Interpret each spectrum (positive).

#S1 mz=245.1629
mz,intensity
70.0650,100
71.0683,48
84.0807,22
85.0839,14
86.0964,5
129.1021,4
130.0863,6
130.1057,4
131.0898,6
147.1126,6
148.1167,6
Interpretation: Low-mass fragments fit 84.0807 C5H10N+, 70.0650 C4H8N+. Commonly read as 84.0807 (lysine or pipecolate immonium), 70.0650 (proline immonium), though other structures fit. The spectrum may be mixed. Retention time: 764 s. Energy setting: 50.

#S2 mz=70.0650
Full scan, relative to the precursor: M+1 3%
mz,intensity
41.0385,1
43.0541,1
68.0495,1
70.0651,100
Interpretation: Composition C4H8N+; not identified further. Estimated probability 0.99. Retention time: 765 s. Energy setting: 50.
Assigned peaks: m/z 70.0651 C4H8N+ (precursor); m/z 43.0541 C3H7+ (HCN lost); m/z 41.0385 C3H5+ (CH3N lost)

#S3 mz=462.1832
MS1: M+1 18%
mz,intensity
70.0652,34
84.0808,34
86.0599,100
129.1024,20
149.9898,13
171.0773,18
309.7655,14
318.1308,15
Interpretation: Tentative composition C17H28N5O10+. Estimated probability 0.51. Retention time: 761 s. Energy setting: 50.
Assigned peaks: m/z 318.1308 C14H22O8+•; m/z 129.1024 C6H13N2O+; m/z 86.0599 C4H8NO+; m/z 84.0808 C5H10N+; m/z 70.0652 C4H8N+

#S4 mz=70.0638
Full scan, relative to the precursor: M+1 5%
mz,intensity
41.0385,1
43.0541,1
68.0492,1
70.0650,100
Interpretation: Tentative composition C4H8N+. Estimated probability 0.88. Retention time: 763 s. Energy setting: 50.
Assigned peaks: m/z 70.0650 C4H8N+ (precursor); m/z 43.0541 C3H7+ (HCN lost); m/z 41.0385 C3H5+ (CH3N lost)

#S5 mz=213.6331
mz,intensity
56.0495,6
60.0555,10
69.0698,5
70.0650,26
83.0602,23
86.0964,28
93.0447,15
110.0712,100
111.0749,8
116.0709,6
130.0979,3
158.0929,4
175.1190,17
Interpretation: Unassigned. The spectrum may be mixed. Retention time: 763 s. Energy setting: 50.

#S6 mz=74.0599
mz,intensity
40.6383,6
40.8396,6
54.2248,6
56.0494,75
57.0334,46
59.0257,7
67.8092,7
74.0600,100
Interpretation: Likely formula C3H7NO ([M+H]+, ion C3H8NO+). Estimated probability 0.83. Retention time: 763 s. Energy setting: 50.
Candidates for C3H7NO [M+H]+, with the chance of each: Propanamide, CCC(N)=O: 35%; Aminoacetone, CC(=O)CN: 10%; N-Methylacetamide, CNC(C)=O: 9%; something else: 46%
Assigned peaks: m/z 74.0600 C3H8NO+ (precursor); m/z 57.0334 C3H5O+ (NH3 lost); m/z 56.0494 C3H6N+ (H2O lost)

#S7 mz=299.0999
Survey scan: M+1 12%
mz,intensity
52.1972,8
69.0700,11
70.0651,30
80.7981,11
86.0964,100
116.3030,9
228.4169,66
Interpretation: Tentatively Leu-Glu, CC(C)CC(N)C(=O)NC(CCC(=O)O)C(=O)O or a related isomer (C11H20N2O5, [M+K]+). This ion alone may not settle the call. Estimated probability 0.67. Retention time: 765 s. Energy setting: 50.
Assigned peaks: m/z 86.0964 C5H12N+; m/z 70.0651 C4H8N+; m/z 69.0700 C5H9+

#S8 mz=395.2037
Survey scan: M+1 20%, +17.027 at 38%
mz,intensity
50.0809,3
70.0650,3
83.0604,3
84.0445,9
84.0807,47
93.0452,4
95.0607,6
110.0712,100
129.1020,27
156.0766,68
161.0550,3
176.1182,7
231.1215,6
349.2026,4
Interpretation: Likely formula C17H28N6O6 ([M+H-H2O]+, ion C17H27N6O5+). Estimated probability 0.84. Retention time: 760 s. Energy setting: 50.
Candidates for C17H26N6O5 [M+H]+, with the chance of each: NCCCCC(NC(=O)C1CCC(=O)N1)C(=O)NC(Cc1cnc[nH]1)C(=O)O (in silico): 9%; PyroGlu-His-Lys, NCCCCC(NC(=O)C(Cc1cnc[nH]1)NC(=O)C1CCC(=O)N1)C(=O)O: 3%; something else: 88%
Assigned peaks: m/z 176.1182 C10H14N3+; m/z 156.0766 C6H10N3O2+; m/z 129.1020 C6H13N2O+; m/z 110.0712 C5H8N3+; m/z 95.0607 C5H7N2+; m/z 84.0807 C5H10N+; m/z 84.0445 C4H6NO+

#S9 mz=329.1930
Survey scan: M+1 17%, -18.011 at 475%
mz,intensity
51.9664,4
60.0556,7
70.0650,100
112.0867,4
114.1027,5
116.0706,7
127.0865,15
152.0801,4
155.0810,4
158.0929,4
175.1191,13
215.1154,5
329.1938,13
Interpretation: Tentatively H-Gly-Pro-Arg-OH, NCC(=O)N1CCCC1C(=O)NC(CCCN=C(N)N)C(=O)O or a related isomer (C13H24N6O4, [M+H]+). Class: Polypeptides. Estimated probability 0.67. Retention time: 762 s. Energy setting: 50.
Candidates for C13H24N6O4 [M+H]+, with the chance of each: H-Gly-Pro-Arg-OH, NCC(=O)N1CCCC1C(=O)NC(CCCN=C(N)N)C(=O)O: 67%; something else: 33%
Assigned peaks: m/z 329.1938 C13H25N6O4+ (precursor); m/z 175.1191 C6H15N4O2+ (C7H10N2O2 lost); m/z 158.0929 C6H12N3O2+ (C7H13N3O2 lost); m/z 155.0810 C7H11N2O2+ (C6H14N4O2 lost); m/z 127.0865 C6H11N2O+; m/z 116.0706 C5H10NO2+; m/z 114.1027 C5H12N3+; m/z 112.0867 C5H10N3+; m/z 70.0650 C4H8N+

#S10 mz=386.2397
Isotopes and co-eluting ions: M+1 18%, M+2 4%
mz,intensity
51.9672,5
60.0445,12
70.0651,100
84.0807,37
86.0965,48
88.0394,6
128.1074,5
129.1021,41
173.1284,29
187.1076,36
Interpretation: Likely formula C17H31N5O5 ([M+H]+, ion C17H32N5O5+). Estimated probability 0.89. Retention time: 762 s. Energy setting: 50.
Candidates for C17H31N5O5 [M+H]+, with the chance of each: CC(N)C(=O)NC(CCCCN)C(=O)N1CCCC1C(=O)NC(C)C(=O)O (in silico): 7%; CC(NC(=O)C1CCCN1C(=O)C(C)NC(=O)C(N)CCCCN)C(=O)O (in silico): 3%; something else: 90%
Assigned peaks: m/z 187.1076 C8H15N2O3+ (C9H17N3O2 lost); m/z 173.1284 C8H17N2O2+; m/z 129.1021 C6H13N2O+; m/z 128.1074 C7H14NO+; m/z 88.0394 C3H6NO2+; m/z 86.0965 C5H12N+; m/z 84.0807 C5H10N+; m/z 70.0651 C4H8N+; m/z 60.0445 C2H6NO+

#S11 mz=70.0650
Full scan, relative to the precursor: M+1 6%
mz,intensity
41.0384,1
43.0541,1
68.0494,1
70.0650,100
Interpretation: Composition C4H8N+; not identified further. Estimated probability 0.99. Retention time: 761 s. Energy setting: 50.
Assigned peaks: m/z 70.0650 C4H8N+ (precursor); m/z 43.0541 C3H7+ (HCN lost); m/z 41.0384 C3H5+ (CH3N lost)

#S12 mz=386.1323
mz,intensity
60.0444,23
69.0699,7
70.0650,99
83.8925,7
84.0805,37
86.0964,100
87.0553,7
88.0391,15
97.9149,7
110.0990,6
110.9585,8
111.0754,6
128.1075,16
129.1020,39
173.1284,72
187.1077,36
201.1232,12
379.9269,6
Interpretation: Likely formula C12H24N3O9P ([M+H]+, ion C12H25N3O9P+). Estimated probability 0.76. The spectrum may be mixed. Retention time: 763 s. Energy setting: 50.
Candidates for C12H24N3O9P [M+H]+, with the chance of each: CC(C)CC(NC(=O)C(N)CO)C(=O)NC(COP(=O)(O)O)C(=O)O (in silico): 7%; CCC(C)C(NC(=O)C(N)CO)C(=O)NC(COP(=O)(O)O)C(=O)O (in silico): 4%; something else: 89%
Assigned peaks: m/z 201.1232 C9H17N2O3+ (C3H8NO6P lost); m/z 187.1077 C8H15N2O3+ (C4H10NO6P lost); m/z 173.1284 C8H17N2O2+; m/z 129.1020 C6H13N2O+; m/z 128.1075 C7H14NO+; m/z 88.0391 C3H6NO2+; m/z 87.0553 C3H7N2O+; m/z 86.0964 C5H12N+; m/z 84.0805 C5H10N+; m/z 70.0650 C4H8N+; m/z 69.0699 C5H9+; m/z 60.0444 C2H6NO+

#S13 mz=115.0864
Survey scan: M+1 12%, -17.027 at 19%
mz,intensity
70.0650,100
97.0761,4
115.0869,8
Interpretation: Composition C5H11N2O+; not identified further. May be an in-source fragment. Estimated probability 1.00. Retention time: 765 s. Energy setting: 50.
Assigned peaks: m/z 115.0869 C5H11N2O+ (precursor); m/z 70.0650 C4H8N+ (CH3NO lost)

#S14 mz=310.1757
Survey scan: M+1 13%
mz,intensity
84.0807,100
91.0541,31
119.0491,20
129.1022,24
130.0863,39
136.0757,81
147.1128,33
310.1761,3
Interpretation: [M+H]+ of C15H23N3O4; probably tyrosyllysine, NCCCCC(NC(=O)C(N)Cc1ccc(O)cc1)C(=O)O or a near isomer. Estimated probability 0.73. Retention time: 763 s. Energy setting: 50.
Candidates for C15H23N3O4 [M+H]+, with the chance of each: tyrosyllysine, NCCCCC(NC(=O)C(N)Cc1ccc(O)cc1)C(=O)O: 73%; something else: 27%
Assigned peaks: m/z 310.1761 C15H24N3O4+ (precursor); m/z 147.1128 C6H15N2O2+ (C9H9NO2 lost); m/z 136.0757 C8H10NO+ (C7H14N2O3 lost); m/z 130.0863 C6H12NO2+ (C9H12N2O2 lost); m/z 129.1022 C6H13N2O+ (C9H11NO3 lost); m/z 119.0491 C8H7O+ (C7H17N3O3 lost); m/z 91.0541 C7H7+; m/z 84.0807 C5H10N+

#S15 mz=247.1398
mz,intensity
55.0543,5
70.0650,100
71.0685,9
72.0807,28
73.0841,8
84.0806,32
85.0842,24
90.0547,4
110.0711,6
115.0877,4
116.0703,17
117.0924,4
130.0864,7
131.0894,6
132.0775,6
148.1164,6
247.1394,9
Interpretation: Tentative composition C9H19N4O4+. Class: Carboxylic acids and derivatives. Estimated probability 0.53. The spectrum may be mixed. Retention time: 763 s. Energy setting: 50.
Assigned peaks: m/z 247.1394 C9H19N4O4+ (precursor); m/z 132.0775 C4H10N3O2+ (C5H9NO2 lost); m/z 130.0864 C6H12NO2+ (C3H7N3O2 lost); m/z 116.0703 C5H10NO2+ (C4H9N3O2 lost); m/z 110.0711 C5H8N3+ (C4H11NO4 lost); m/z 90.0547 C3H8NO2+ (C6H11N3O2 lost); m/z 84.0806 C5H10N+ (C4H9N3O4 lost); m/z 72.0807 C4H10N+ (C5H9N3O4 lost); m/z 70.0650 C4H8N+ (C5H11N3O4 lost); m/z 55.0543 C4H7+ (C5H12N4O4 lost)

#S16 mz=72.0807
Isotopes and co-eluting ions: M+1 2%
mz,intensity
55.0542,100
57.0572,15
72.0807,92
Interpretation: Composition C4H10N+; not identified further. Estimated probability 1.00. Retention time: 765 s. Energy setting: 50.
Assigned peaks: m/z 72.0807 C4H10N+ (precursor); m/z 55.0542 C4H7+ (NH3 lost)

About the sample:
Organism: Escherichia coli
Mass spectrometer: Thermo Orbitrap Exploris 240
Run details: time: 4 h; strain: clinical isolate; dose: 4x MIC; material: culture supernatant
Study: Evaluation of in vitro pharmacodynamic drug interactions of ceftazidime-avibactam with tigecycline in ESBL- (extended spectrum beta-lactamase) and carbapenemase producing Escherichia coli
